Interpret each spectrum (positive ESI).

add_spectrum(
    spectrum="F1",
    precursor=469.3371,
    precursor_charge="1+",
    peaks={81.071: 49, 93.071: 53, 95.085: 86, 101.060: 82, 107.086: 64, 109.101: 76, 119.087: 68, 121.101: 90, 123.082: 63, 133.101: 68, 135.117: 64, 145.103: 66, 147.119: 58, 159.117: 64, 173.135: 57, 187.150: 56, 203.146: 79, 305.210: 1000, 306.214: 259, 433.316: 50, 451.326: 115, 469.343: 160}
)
Neutral losses: H2O to 451.326. Fragments with one fitting formula: 159.117 C12H15+, 135.117 C10H15+, 133.101 C10H13+, 121.101 C9H13+, 109.101 C8H13+, 107.086 C8H11+, 101.060 C5H9O2+, 95.085 C7H11+, 93.071 C7H9+. It comes off at 260 s.

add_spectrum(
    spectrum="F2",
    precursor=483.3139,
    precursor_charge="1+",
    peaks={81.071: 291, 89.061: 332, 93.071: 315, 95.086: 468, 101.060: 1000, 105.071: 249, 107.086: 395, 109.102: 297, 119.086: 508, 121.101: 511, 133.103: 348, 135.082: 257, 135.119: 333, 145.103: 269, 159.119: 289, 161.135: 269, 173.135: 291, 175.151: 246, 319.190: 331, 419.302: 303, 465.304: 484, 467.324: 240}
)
Neutral losses: H2O to 465.304. Fragments with one fitting formula: 121.101 C9H13+, 119.086 C9H11+, 107.086 C8H11+, 101.060 C5H9O2+, 95.086 C7H11+, 81.071 C6H9+. It comes off at 264 s.

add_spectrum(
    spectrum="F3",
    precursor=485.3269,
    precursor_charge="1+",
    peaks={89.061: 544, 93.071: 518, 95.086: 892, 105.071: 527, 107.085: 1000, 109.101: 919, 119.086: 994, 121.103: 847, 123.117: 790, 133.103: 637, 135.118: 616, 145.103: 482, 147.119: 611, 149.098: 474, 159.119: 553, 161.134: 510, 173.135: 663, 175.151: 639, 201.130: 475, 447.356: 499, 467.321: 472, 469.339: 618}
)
Fragments with one fitting formula: 123.117 C9H15+, 119.086 C9H11+, 109.101 C8H13+, 107.085 C8H11+, 95.086 C7H11+, 89.061 C4H9O2+. Commonly read as 89.061 (polyethylene glycol unit), though other structures fit. It comes off at 268 s.

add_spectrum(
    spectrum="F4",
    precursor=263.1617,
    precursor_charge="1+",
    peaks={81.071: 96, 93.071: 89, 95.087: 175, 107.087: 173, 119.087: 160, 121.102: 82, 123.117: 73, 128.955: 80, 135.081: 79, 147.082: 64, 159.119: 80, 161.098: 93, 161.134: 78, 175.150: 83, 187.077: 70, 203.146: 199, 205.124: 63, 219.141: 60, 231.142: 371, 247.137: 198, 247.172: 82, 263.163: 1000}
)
Tentative composition C14H24NaO3+. The call may need more than this one scan. It comes off at 269 s.

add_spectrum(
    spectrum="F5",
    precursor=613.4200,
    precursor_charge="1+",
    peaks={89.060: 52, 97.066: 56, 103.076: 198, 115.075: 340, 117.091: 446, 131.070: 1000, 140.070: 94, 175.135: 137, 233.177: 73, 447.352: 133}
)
Tentative composition C30H61O12+. This ion alone may not settle the call. Confidence 0.72. It comes off at 272 s.
Fragment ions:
  m/z 89.060 C4H9O2+
  m/z 97.066 C6H9O+
  m/z 115.075 C6H11O2+
  m/z 117.091 C6H13O2+
  m/z 131.070 C6H11O3+

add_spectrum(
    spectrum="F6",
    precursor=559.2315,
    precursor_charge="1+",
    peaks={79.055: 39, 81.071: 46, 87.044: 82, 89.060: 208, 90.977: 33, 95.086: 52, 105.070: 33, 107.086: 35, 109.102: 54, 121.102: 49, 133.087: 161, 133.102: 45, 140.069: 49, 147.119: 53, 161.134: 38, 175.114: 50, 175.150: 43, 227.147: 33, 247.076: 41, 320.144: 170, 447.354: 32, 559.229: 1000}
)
Tentative composition C31H36NaO8+. Confidence 0.81. It comes off at 277 s.
Fragment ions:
  m/z 79.055 C6H7+
  m/z 81.071 C6H9+
  m/z 87.044 C4H7O2+
  m/z 95.086 C7H11+
  m/z 105.070 C8H9+
  m/z 107.086 C8H11+
  m/z 109.102 C8H13+
  m/z 121.102 C9H13+
  m/z 133.102 C10H13+
  m/z 247.076 C17H11O2+
  m/z 559.229 precursor

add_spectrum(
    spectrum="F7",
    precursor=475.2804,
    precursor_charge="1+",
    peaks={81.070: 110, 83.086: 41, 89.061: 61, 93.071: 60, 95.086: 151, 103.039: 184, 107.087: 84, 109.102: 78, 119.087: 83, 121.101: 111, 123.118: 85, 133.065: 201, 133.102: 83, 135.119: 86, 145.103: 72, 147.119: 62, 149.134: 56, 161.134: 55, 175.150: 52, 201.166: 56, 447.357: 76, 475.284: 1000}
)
Fragments with one fitting formula: 121.101 C9H13+, 103.039 C4H7O3+, 95.086 C7H11+, 93.071 C7H9+, 83.086 C6H11+, 81.070 C6H9+. It comes off at 286 s.

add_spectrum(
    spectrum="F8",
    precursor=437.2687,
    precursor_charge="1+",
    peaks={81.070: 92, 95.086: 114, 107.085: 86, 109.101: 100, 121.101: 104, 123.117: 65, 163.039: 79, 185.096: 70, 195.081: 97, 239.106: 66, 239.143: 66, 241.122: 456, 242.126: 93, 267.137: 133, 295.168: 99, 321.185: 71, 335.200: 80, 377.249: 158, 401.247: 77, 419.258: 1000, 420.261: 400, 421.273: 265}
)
Neutral losses: H2O to 419.258, C2H4O2 to 377.249. Fragments with one fitting formula: 123.117 C9H15+, 121.101 C9H13+, 109.101 C8H13+, 107.085 C8H11+, 95.086 C7H11+, 81.070 C6H9+. It comes off at 287 s.

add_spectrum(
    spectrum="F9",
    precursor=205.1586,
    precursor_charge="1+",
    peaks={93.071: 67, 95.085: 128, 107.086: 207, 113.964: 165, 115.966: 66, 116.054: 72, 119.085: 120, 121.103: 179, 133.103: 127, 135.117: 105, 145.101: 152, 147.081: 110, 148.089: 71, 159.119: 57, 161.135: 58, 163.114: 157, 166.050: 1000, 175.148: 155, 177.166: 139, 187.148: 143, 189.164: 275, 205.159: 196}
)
Composition C14H21O+; not identified further. It comes off at 288 s.

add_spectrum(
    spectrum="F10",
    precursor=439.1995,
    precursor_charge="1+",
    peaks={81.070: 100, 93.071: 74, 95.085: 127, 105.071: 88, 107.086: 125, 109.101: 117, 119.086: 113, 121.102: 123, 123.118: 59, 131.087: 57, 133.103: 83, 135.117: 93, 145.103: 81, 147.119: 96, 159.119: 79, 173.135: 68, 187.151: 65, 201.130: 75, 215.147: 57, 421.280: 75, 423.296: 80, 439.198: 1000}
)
Fragments with one fitting formula: 135.117 C10H15+, 119.086 C9H11+, 109.101 C8H13+, 107.086 C8H11+, 95.085 C7H11+, 93.071 C7H9+, 81.070 C6H9+. It comes off at 291 s.

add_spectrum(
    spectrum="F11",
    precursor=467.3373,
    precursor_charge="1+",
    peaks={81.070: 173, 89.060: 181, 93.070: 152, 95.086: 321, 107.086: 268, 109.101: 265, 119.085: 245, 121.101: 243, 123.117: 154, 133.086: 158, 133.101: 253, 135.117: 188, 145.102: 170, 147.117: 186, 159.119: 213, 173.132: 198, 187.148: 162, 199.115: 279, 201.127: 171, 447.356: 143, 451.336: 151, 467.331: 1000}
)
Fragments with one fitting formula: 173.132 C13H17+, 147.117 C11H15+, 145.102 C11H13+, 135.117 C10H15+, 133.101 C10H13+, 123.117 C9H15+, 121.101 C9H13+, 119.085 C9H11+, 109.101 C8H13+, 107.086 C8H11+, 95.086 C7H11+, 93.070 C7H9+, 89.060 C4H9O2+, 81.070 C6H9+. Commonly read as 89.060 (polyethylene glycol unit), though other structures fit. It comes off at 292 s.

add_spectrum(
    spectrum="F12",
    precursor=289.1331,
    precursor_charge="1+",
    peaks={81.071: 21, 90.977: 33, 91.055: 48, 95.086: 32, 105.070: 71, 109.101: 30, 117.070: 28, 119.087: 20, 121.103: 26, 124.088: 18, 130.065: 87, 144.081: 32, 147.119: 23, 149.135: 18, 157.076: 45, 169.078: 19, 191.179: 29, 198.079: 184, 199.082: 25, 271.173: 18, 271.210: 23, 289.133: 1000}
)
Formula candidates: C19H17N2O+ (score 0.30, explains 54%). Fragments with one fitting formula: 157.076 C10H9N2+, 144.081 C10H10N+, 130.065 C9H8N+, 117.070 C9H9+, 109.101 C8H13+, 105.070 C8H9+, 95.086 C7H11+. Commonly read as 130.065 (indole methylene), though other structures fit. It comes off at 297 s.

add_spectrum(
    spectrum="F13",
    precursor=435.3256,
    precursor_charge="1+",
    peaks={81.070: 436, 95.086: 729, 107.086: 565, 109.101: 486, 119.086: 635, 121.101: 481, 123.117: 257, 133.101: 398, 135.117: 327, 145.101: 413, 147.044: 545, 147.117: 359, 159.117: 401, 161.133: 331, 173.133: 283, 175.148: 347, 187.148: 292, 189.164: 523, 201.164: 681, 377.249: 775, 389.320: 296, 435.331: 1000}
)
Formula candidates: C30H43O2+ (score 0.88, explains 100%). If C30H43O2+: fragments: 389.320 C29H41+, 377.249 C26H33O2+, 201.164 C15H21+, 189.164 C14H21+, 187.148 C14H19+, 175.148 C13H19+, 173.133 C13H17+, 161.133 C12H17+, 159.117 C12H15+, 147.117 C11H15+, 147.044 C9H7O2+, 145.101 C11H13+, 135.117 C10H15+, 133.101 C10H13+, 123.117 C9H15+, 121.101 C9H13+, 119.086 C9H11+, 109.101 C8H13+, 107.086 C8H11+, 95.086 C7H11+, 81.070 C6H9+. Neutral losses: CH2O2 to 389.320. It comes off at 298 s.

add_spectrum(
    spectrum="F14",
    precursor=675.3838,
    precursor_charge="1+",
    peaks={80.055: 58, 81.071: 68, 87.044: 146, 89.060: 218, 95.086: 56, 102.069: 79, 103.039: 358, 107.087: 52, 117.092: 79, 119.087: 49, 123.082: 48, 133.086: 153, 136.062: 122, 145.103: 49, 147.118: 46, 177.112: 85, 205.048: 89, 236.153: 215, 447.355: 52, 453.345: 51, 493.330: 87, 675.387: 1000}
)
Fragments with one fitting formula: 103.039 C4H7O3+, 95.086 C7H11+, 89.060 C4H9O2+, 87.044 C4H7O2+, 81.071 C6H9+. Commonly read as 89.060 (polyethylene glycol unit), though other structures fit. It comes off at 300 s.

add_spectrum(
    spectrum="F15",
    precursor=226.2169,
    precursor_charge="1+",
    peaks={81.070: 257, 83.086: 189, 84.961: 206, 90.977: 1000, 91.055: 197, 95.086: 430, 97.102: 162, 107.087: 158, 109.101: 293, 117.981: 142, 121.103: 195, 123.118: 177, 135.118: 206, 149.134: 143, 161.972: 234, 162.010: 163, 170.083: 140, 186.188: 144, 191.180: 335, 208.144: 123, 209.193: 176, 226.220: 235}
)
Tentative composition C14H28NO+. This scan alone may not settle the call. It comes off at 301 s.

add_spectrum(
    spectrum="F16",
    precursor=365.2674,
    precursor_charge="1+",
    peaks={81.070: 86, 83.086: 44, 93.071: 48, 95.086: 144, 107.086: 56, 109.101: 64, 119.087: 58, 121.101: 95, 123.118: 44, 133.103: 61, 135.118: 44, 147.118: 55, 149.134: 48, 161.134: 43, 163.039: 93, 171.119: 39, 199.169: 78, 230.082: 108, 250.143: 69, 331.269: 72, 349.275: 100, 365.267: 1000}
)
Tentative composition C22H37O4+. It comes off at 303 s.

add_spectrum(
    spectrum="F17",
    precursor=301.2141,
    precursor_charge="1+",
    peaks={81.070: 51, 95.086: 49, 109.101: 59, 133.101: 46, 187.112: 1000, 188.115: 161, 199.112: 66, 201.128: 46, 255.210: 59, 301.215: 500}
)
Tentative composition C15H29N2O4+. The call may need more than this one scan. Confidence 0.63. It comes off at 310 s.
Fragment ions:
  m/z 81.070 C6H9+
  m/z 95.086 C7H11+
  m/z 109.101 C8H13+
  m/z 133.101 C10H13+
  m/z 187.112 C13H15O+
  m/z 201.128 C14H17O+
  m/z 301.215 precursor

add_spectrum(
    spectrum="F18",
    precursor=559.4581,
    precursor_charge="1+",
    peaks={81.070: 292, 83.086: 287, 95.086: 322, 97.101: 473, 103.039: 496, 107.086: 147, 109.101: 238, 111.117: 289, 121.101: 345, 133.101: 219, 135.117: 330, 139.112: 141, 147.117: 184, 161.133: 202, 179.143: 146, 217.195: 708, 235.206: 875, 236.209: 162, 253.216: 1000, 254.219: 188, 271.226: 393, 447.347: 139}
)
Tentative composition C32H63O7+. Confidence 0.53. It comes off at 313 s.
Fragment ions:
  m/z 81.070 C6H9+
  m/z 83.086 C6H11+
  m/z 95.086 C7H11+
  m/z 97.101 C7H13+
  m/z 103.039 C4H7O3+
  m/z 107.086 C8H11+
  m/z 109.101 C8H13+
  m/z 111.117 C8H15+
  m/z 121.101 C9H13+
  m/z 133.101 C10H13+
  m/z 135.117 C10H15+
  m/z 139.112 C9H15O+
  m/z 147.117 C11H15+
  m/z 161.133 C12H17+
  m/z 179.143 C12H19O+
  m/z 217.195 C16H25+
  m/z 235.206 C16H27O+
  m/z 253.216 C16H29O2+
  m/z 271.226 C16H31O3+
Candidates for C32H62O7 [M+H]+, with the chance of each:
  O=C(O)CCCCCCCCC(O)CCCCCCOC(=O)CCCCCCCCC(O)CCCCCCO, p=0.07
  O=C(O)CCCCCCCCC(CCCCCCO)OC(=O)CCCCCCCCC(O)CCCCCCO, p=0.06
  not listed, p=0.87

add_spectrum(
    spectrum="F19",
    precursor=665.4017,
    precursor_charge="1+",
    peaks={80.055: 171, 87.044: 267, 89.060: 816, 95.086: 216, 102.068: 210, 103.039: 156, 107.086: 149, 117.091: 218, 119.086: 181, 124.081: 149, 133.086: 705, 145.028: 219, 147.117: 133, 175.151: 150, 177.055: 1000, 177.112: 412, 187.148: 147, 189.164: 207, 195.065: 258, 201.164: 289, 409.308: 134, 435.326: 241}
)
Tentative composition C40H57O8+. This scan alone may not settle the call. Confidence 0.74. It comes off at 316 s.
Fragment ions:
  m/z 87.044 C4H7O2+
  m/z 95.086 C7H11+
  m/z 103.039 C4H7O3+
  m/z 107.086 C8H11+
  m/z 117.091 C6H13O2+
  m/z 119.086 C9H11+
  m/z 145.028 C9H5O2+
  m/z 147.117 C11H15+
  m/z 177.055 C10H9O3+
  m/z 187.148 C14H19+
  m/z 189.164 C14H21+
  m/z 195.065 C10H11O4+
  m/z 201.164 C15H21+
  m/z 409.308 C28H41O2+
  m/z 435.326 C30H43O2+
Candidates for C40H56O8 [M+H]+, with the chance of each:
  3-O-trans-Feruloyleuscaphic acid, COc1cc(C=CC(=O)OC2C(O)CC3(C)C(CCC4(C)C3CC=C3C5C(C(=O)O)(CCC(C)C5(C)O)CCC34C)C2(C)C)ccc1O, p=0.09
  COc1cc(C=CC(=O)OCC2(C)C(O)CCC3(C)C2CCC2(C)C3CC=C3C4C(C(=O)O)(CCC(C)C4(C)O)CCC32C)ccc1O, p=0.08
  not listed, p=0.83

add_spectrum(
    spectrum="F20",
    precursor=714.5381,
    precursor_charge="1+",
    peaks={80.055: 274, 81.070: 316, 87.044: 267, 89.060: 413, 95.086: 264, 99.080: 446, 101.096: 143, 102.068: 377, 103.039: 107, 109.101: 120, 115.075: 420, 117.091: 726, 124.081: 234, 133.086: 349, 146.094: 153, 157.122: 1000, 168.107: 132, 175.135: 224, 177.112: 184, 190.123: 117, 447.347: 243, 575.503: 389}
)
Fragments with one fitting formula: 157.122 C9H17O2+, 109.101 C8H13+, 103.039 C4H7O3+, 95.086 C7H11+, 89.060 C4H9O2+, 87.044 C4H7O2+, 81.070 C6H9+. Commonly read as 89.060 (polyethylene glycol unit), though other structures fit. It comes off at 324 s.

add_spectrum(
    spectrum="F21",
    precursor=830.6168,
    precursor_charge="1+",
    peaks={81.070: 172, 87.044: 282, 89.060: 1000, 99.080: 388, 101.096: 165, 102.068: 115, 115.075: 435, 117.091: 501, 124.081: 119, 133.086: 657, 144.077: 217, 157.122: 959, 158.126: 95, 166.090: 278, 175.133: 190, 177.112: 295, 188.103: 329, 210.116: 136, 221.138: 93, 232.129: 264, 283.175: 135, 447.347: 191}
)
Fragments with one fitting formula: 157.122 C9H17O2+, 89.060 C4H9O2+, 87.044 C4H7O2+, 81.070 C6H9+. Commonly read as 89.060 (polyethylene glycol unit), though other structures fit. It comes off at 334 s.

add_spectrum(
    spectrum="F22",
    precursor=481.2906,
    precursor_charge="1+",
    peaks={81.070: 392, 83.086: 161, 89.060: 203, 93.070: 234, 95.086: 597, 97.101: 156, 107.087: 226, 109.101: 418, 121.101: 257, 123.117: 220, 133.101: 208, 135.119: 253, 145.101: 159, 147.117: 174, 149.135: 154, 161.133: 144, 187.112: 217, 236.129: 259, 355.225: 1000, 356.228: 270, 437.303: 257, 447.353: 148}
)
C28H42NaO5+; most likely C28H42O5 as [M+Na]+. No structure assigned. This ion alone may not settle the call. Confidence 0.83. It comes off at 340 s.
Fragment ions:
  m/z 81.070 C6H9+
  m/z 83.086 C6H11+
  m/z 93.070 C7H9+
  m/z 95.086 C7H11+
  m/z 97.101 C7H13+
  m/z 109.101 C8H13+
  m/z 121.101 C9H13+
  m/z 123.117 C9H15+
  m/z 133.101 C10H13+
  m/z 145.101 C11H13+
  m/z 147.117 C11H15+
  m/z 161.133 C12H17+
  m/z 187.112 C13H15O+
  m/z 355.225 C21H32NaO3+
  m/z 437.303 C27H42NaO3+ loss of CO2

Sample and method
Species: Zea mays with Bacillus subtilis
MS platform: Q-Exactive
Preparation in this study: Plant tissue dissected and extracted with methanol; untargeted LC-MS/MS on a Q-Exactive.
Treatment: Bacillus subtilis inoculation
Extract: methanol
Material: corn plant tissue
Data set: Corn-Bacillus Interaction V
Repository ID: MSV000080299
